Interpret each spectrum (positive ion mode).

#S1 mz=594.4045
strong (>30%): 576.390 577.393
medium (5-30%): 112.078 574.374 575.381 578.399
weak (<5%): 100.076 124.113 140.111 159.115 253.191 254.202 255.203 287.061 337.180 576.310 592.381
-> Ion C33H56NO8+, likely [M+H]+ of C33H55NO8; structure open. Likely class: Steroids and steroid derivatives. This scan alone may not settle the call. Confidence 0.87. Retention 97 s.
Peak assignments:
m/z 576.390 C33H54NO7+ loss of H2O
Structure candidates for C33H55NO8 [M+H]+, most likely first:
CC1CNC2(OC3CC4C5CCC6CC(OC7OC(CO)C(O)C(O)C7O)CCC6(C)C5CCC4(C)C3C2C)C(O)C1 (in silico) (0.16)
other (0.84)

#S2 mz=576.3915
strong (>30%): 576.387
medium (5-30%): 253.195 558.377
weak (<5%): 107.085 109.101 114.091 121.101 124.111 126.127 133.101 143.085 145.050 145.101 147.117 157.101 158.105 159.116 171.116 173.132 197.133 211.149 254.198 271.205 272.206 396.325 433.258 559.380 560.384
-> [M+H]+ of C33H53NO7; a weak lead is 3beta-{O-glucopyranosyloxy}-22alphaN-spirosol-5-ene, CC1CCC2(NC1)OC1CC3C4CC=C5CC(OC6OC(CO)C(O)C(O)C6O)CCC5(C)C4CCC3(C)C1C2C or something close to it. Likely class: Steroids and steroid derivatives. Confidence 0.57. Retention 159 s.
Peak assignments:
m/z 107.085 C8H11+
m/z 109.101 C8H13+
m/z 114.091 C6H12NO+
m/z 121.101 C9H13+
m/z 124.111 C8H14N+
m/z 126.127 C8H16N+
m/z 133.101 C10H13+
m/z 143.085 C11H11+
m/z 145.050 C6H9O4+
m/z 145.101 C11H13+
m/z 147.117 C11H15+
m/z 157.101 C12H13+
m/z 159.116 C12H15+
m/z 173.132 C13H17+
m/z 197.133 C15H17+
m/z 211.149 C16H19+
m/z 253.195 C19H25+
m/z 271.205 C19H27O+
m/z 396.325 C27H42NO+
m/z 433.258 C25H37O6+
m/z 558.377 C33H52NO6+ loss of H2O
m/z 576.387 C33H54NO7+ precursor
Structure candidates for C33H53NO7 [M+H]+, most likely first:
3beta-{O-glucopyranosyloxy}-22alphaN-spirosol-5-ene, CC1CCC2(NC1)OC1CC3C4CC=C5CC(OC6OC(CO)C(O)C(O)C6O)CCC5(C)C4CCC3(C)C1C2C (0.57)
other (0.43)

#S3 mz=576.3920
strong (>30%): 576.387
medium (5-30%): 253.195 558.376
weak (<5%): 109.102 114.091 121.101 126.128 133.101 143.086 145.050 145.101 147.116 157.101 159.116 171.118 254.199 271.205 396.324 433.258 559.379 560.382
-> [M+H]+ of C33H53NO7; a weak lead is 3beta-{O-glucopyranosyloxy}-22alphaN-spirosol-5-ene, CC1CCC2(NC1)OC1CC3C4CC=C5CC(OC6OC(CO)C(O)C(O)C6O)CCC5(C)C4CCC3(C)C1C2C or something close to it. Confidence 0.57. Retention 158 s.
Peak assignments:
m/z 109.102 C8H13+
m/z 114.091 C6H12NO+
m/z 121.101 C9H13+
m/z 126.128 C8H16N+
m/z 133.101 C10H13+
m/z 143.086 C11H11+
m/z 145.050 C6H9O4+
m/z 145.101 C11H13+
m/z 147.116 C11H15+
m/z 157.101 C12H13+
m/z 159.116 C12H15+
m/z 171.118 C13H15+
m/z 253.195 C19H25+
m/z 271.205 C19H27O+
m/z 433.258 C25H37O6+
m/z 576.387 C33H54NO7+ precursor
Structure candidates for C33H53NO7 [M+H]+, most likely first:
3beta-{O-glucopyranosyloxy}-22alphaN-spirosol-5-ene, CC1CCC2(NC1)OC1CC3C4CC=C5CC(OC6OC(CO)C(O)C(O)C6O)CCC5(C)C4CCC3(C)C1C2C (0.57)
other (0.43)

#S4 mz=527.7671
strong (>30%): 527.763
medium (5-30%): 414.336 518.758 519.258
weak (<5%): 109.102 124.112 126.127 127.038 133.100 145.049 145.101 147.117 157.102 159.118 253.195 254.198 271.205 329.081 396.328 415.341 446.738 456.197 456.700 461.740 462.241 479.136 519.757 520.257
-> Fragments with one fitting formula: 157.102 C12H13+, 147.117 C11H15+, 145.101 C11H13+, 124.112 C8H14N+. Retention 158 s.

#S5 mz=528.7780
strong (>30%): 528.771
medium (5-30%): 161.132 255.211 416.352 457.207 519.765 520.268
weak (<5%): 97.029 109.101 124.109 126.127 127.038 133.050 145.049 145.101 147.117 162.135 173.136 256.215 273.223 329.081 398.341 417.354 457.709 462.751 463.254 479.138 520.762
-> Fragments with one fitting formula: 161.132 C12H17+, 147.117 C11H15+, 145.101 C11H13+, 109.101 C8H13+, 97.029 C5H5O2+. Retention 165 s.

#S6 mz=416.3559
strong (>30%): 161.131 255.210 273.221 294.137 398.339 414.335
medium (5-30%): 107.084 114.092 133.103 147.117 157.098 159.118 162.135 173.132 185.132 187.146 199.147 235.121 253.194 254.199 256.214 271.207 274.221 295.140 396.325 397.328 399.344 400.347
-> Fragments with one fitting formula: 173.132 C13H17+, 147.117 C11H15+, 114.092 C6H12NO+. Retention 163 s.

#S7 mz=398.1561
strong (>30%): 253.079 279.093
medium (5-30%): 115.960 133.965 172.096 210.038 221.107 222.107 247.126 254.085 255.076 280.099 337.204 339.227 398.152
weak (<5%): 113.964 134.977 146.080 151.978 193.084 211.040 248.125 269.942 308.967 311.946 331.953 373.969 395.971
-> [M+H]+ of C21H23N3O3S; best candidate, uncertain: O=C(O)COCCN1CCN(C2=Nc3ccccc3Sc3ccccc32)CC1. Likely class: Benzothiazepines. Confidence 0.59. Retention 150 s.
Peak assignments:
m/z 210.038 C13H8NS+
m/z 221.107 C15H13N2+
m/z 247.126 C14H19N2S+
m/z 253.079 C15H13N2S+
m/z 255.076 C14H11N2O3+
m/z 279.093 C20H11N2+
m/z 280.099 C14H18NO3S+
m/z 398.152 C21H24N3O3S+ precursor
Structure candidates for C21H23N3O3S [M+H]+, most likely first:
O=C(O)COCCN1CCN(C2=Nc3ccccc3Sc3ccccc32)CC1 (0.59)
O=COCOCCN1CCN(C2=Nc3ccccc3Sc3ccccc32)CC1 (0.04)
other (0.37)

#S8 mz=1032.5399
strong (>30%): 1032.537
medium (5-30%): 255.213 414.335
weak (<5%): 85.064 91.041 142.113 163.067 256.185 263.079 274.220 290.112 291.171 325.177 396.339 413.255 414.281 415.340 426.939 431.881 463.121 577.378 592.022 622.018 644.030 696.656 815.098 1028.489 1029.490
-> Composition C50H82NO21+; not identified further. This scan alone may not settle the call. Retention 140 s.

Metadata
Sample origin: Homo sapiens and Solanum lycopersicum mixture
MS platform: maXis
Material: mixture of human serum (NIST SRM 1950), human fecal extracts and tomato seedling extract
Extract: 70/30 methanol/water, SPE Oasis HLB
Serum percent: 40
Study: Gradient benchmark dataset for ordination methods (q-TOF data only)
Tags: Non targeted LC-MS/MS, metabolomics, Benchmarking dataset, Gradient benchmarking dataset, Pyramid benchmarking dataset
